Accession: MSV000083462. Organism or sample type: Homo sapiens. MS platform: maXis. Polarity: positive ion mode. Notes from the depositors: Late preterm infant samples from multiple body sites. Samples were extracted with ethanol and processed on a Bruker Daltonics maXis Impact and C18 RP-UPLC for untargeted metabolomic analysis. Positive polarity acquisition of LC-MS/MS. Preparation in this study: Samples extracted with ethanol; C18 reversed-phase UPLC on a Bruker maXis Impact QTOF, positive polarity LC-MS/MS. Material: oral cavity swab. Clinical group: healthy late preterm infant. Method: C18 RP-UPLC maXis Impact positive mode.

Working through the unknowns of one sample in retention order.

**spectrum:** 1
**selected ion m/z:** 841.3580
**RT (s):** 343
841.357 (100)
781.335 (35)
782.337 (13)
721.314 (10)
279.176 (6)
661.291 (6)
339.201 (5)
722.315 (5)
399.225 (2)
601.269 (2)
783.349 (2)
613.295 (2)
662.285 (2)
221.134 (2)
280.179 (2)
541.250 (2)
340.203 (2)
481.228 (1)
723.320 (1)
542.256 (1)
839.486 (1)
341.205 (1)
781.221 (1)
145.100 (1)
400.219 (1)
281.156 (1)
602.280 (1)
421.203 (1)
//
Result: Mass differences fit C2H4O2 to 781.335, C6H12O6 to 661.291. No confident formula. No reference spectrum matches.

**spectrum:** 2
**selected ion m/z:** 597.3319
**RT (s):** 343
597.331 (100) C29H50NaO11+ (precursor)
409.223 (22)
595.351 (19)
437.219 (9) C21H34NaO8+
211.096 (5)
410.232 (5)
227.129 (4) C12H19O4+
189.115 (4) C9H17O4+
387.241 (4)
438.222 (2)
183.100 (2)
125.097 (2) C8H13O+
171.102 (2)
249.107 (1)
97.103 (1) C7H13+
439.231 (1)
369.200 (1)
371.219 (1) C21H32NaO4+
409.156 (1)
245.142 (1)
267.112 (1)
153.093 (1)
495.262 (1)
407.250 (1)
594.336 (1)
437.163 (1)
351.216 (1)
410.182 (1)
351.177 (1)
93.073 (1)
397.220 (1)
411.227 (1)
353.199 (1)
352.215 (1)
379.213 (1)
193.082 (1)
//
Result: Tentative composition C29H50NaO11+.

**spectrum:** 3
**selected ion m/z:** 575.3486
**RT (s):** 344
227.130 (100) C12H19O4+
189.114 (85) C9H17O4+
125.098 (66) C8H13O+
387.241 (50) C20H35O7+
171.104 (47) C9H15O3+
369.231 (43) C20H33O6+
245.141 (43) C12H21O5+
415.237 (23) C21H35O8+
97.103 (18) C7H13+
539.327 (17) C29H47O9+ (2 H2O lost)
397.226 (17) C21H33O7+
228.133 (15)
557.337 (15) C29H49O10+ (H2O lost)
153.093 (15) C9H13O2+
337.107 (15)
261.113 (14) C15H17O4+
388.244 (14)
399.241 (13) C21H35O7+
190.118 (12)
143.109 (10) C8H15O2+
558.341 (9)
107.087 (7) C8H11+
293.218 (7)
365.140 (7)
370.234 (7)
135.082 (7) C9H11O+
126.100 (7)
83.087 (6) C6H11+
246.143 (6)
229.145 (6) C12H21O4+
109.102 (6) C8H13+
416.239 (6)
277.185 (5)
540.324 (5)
573.311 (5)
400.247 (4)
//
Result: Tentative composition C29H51O11+.

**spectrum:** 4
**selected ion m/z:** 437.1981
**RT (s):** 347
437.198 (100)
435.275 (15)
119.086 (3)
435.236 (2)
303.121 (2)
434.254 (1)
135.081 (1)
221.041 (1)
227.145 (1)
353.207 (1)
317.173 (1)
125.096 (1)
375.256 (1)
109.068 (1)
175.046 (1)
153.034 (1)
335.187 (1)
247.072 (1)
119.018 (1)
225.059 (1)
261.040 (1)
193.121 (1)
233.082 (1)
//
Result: Tentative composition C24H30NaO6+. A better scan would help confirm this.

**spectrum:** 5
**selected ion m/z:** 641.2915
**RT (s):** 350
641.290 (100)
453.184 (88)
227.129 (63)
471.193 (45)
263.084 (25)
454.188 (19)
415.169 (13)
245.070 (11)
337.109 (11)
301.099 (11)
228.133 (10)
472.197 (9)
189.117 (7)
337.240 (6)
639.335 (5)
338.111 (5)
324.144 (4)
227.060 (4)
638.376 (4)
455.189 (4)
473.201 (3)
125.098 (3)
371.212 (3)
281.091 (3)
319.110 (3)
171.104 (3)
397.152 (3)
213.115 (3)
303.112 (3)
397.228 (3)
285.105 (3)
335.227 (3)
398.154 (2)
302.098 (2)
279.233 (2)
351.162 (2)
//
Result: Ranked ion formulas (unconfirmed): C37H41N2O8+ (score 0.09, explains 90%). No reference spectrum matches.

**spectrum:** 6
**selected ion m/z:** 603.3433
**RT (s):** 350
227.130 (100) C12H19O4+
189.114 (62) C9H17O4+
415.236 (62) C21H35O8+
397.224 (57) C21H33O7+
125.097 (40) C8H13O+
171.103 (37) C9H15O3+
585.334 (16) C30H49O11+ (H2O lost)
245.139 (15) C12H21O5+
97.102 (14) C7H13+
398.230 (14)
228.135 (13)
153.093 (13) C9H13O2+
567.321 (12) C30H47O10+ (2 H2O lost)
379.216 (12) C21H31O6+
416.238 (12)
601.375 (11)
365.138 (9)
549.310 (8) C30H45O9+ (3 H2O lost)
241.148 (7)
586.332 (6)
143.106 (6) C8H15O2+
417.239 (5)
190.118 (5)
213.116 (5)
107.087 (5) C8H11+
365.199 (4) C20H29O6+
411.239 (4) C22H35O7+
568.328 (4)
401.224 (4)
429.251 (3)
229.138 (3)
305.175 (3)
323.187 (3)
135.082 (3)
383.211 (3)
126.102 (3)
//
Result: Tentative composition C30H51O12+.

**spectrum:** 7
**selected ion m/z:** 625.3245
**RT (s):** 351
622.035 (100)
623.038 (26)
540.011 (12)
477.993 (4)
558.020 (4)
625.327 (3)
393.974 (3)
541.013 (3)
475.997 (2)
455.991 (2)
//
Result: Tentative composition C30H50NaO12+. A better scan would help confirm this. Much of the strong signal is not assigned to this ion.

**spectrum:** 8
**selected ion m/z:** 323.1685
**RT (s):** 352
176.085 (100)
161.061 (81) C10H9O2+
133.067 (54) C9H9O+
151.077 (42) C9H11O2+
259.172 (42)
177.092 (28) C11H13O2+
321.205 (22)
175.078 (21) C11H11O2+
201.092 (15) C13H13O2+
189.092 (15) C12H13O2+
281.122 (14)
105.071 (14) C8H9+
243.100 (13) C15H15O3+ (C6H8 lost)
107.051 (13) C7H7O+
171.083 (12)
185.095 (11) C13H13O+
215.023 (11)
145.065 (11) C10H9O+
188.086 (11)
121.067 (10) C8H9O+
146.076 (10)
134.068 (10)
187.079 (10)
179.108 (9) C11H15O2+
215.109 (9) C14H15O2+
144.058 (8)
123.048 (8)
139.076 (8) C8H11O2+
162.068 (8)
193.089 (8)
321.117 (8)
132.054 (7)
105.037 (7)
152.081 (7)
203.105 (7) C13H15O2+
323.166 (7) C21H23O3+ (precursor)
//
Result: Tentative composition C21H23O3+. A better scan would help confirm this. Confidence 0.87.

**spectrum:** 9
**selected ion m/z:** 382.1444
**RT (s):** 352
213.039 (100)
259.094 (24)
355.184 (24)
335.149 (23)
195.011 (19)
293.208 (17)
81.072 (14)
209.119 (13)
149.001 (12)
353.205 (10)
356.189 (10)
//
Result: Ranked ion formulas (unconfirmed): C17H24N3O5S+ (score 0.10, explains 62%). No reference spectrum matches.

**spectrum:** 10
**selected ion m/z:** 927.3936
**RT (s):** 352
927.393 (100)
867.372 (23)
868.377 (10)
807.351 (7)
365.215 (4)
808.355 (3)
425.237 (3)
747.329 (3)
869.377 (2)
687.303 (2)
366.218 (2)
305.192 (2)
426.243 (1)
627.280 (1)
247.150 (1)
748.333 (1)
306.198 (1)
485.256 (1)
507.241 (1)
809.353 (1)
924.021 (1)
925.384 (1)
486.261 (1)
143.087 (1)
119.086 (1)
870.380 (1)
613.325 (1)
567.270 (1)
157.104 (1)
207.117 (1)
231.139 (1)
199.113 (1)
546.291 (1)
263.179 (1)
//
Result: Mass differences fit C2H4O2 to 867.372, C6H12O6 to 747.329. No confident formula. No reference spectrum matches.

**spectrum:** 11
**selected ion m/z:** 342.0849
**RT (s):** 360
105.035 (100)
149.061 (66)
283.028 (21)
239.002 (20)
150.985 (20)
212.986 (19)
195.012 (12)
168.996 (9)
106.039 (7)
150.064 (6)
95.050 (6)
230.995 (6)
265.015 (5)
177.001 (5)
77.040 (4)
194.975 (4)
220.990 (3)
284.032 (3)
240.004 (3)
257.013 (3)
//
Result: Probably not a sample metabolite as such: calcium adduct ion, CaC17H19N2OCl+. Confidence 0.55.

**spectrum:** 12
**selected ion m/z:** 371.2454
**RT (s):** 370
125.097 (100) C8H13O+
97.103 (65) C7H13+
149.061 (39) C9H9O2+
245.072 (32)
263.082 (30)
189.113 (28) C9H17O4+
371.244 (27) C20H35O6+ (precursor)
105.033 (26) C7H5O+
127.112 (25) C8H15O+
107.087 (24) C8H11+
83.086 (23) C6H11+
109.103 (17) C8H13+
81.071 (14) C6H9+
227.060 (12)
171.103 (11) C9H15O3+
285.070 (11)
319.112 (9)
79.056 (9) C6H7+
215.023 (9)
227.128 (9) C12H19O4+
98.106 (7)
153.093 (7) C9H13O2+
126.098 (7)
135.079 (7)
246.073 (6)
83.050 (6) C5H7O+
69.071 (6) C5H9+
93.070 (6) C7H9+
173.049 (6)
369.272 (5)
143.108 (5) C8H15O2+
301.098 (5)
97.065 (4) C6H9O+
209.051 (4)
247.936 (4)
108.089 (4)
//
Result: Tentative composition C20H35O6+. Another ion of the same compound would help confirm this. Confidence 0.65.

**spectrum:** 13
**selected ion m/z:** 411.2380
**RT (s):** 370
411.237 (100) C20H36NaO7+ (precursor)
149.061 (13) C9H9O2+
215.023 (4)
121.102 (3) C9H13+
105.036 (3) C7H5O+
195.011 (3)
283.031 (3)
109.106 (3)
259.063 (3)
267.057 (3)
133.065 (3) C9H9O+
263.074 (3)
//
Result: Tentative composition C20H36NaO7+.

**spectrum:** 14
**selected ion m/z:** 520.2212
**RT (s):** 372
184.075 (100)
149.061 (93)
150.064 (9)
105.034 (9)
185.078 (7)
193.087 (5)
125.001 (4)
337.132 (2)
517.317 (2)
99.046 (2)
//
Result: Ranked ion formulas (unconfirmed): C24H35NNaO10+ (score 0.10, explains 96%). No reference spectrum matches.

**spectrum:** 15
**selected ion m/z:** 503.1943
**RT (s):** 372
149.061 (100) C9H9O2+
105.034 (13) C7H5O+
150.065 (12)
282.085 (7)
373.229 (5)
501.325 (5)
361.277 (4)
121.030 (4)
193.087 (4)
99.045 (3)
387.079 (3)
337.133 (2)
285.066 (2)
371.191 (2)
389.201 (2)
//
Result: Likely formula C26H30O10 ([M+H]+, ion C26H31O10+). A better scan would help confirm this. Confidence 0.92.
Structure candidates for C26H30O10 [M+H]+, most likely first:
  O=C(CCC(=O)OCCOCCOC(=O)c1ccccc1)OCCOCCOC(=O)c1ccccc1 (in silico) 0.20
  something else 0.80
